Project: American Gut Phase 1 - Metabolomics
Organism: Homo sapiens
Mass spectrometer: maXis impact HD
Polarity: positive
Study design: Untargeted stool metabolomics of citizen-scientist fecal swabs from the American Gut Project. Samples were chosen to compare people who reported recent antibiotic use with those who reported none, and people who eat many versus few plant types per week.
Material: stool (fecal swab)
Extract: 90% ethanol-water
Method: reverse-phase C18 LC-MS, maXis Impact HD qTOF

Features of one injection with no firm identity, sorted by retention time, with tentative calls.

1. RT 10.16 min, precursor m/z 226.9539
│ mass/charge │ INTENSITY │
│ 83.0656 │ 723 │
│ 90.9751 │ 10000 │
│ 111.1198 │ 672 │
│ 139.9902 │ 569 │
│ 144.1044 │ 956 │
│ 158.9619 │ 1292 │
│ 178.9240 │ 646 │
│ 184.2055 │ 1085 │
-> Probably not a sample metabolite as such: salt cluster ion, C3HO4F3Na3+.

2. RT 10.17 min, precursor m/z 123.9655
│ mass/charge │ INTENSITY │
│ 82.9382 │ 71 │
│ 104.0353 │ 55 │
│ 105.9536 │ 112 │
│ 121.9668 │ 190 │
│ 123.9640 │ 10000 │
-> Reads as inorganic or metal-containing ion.

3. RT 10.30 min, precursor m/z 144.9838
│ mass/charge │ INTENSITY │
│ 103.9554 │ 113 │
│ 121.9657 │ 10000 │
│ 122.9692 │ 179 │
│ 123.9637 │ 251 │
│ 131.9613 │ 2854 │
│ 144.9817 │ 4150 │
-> Best ion formula, uncertain: C5H2N2NaS+. This scan alone may not settle the call. Some main peaks are unassigned, so the spectrum may be mixed.
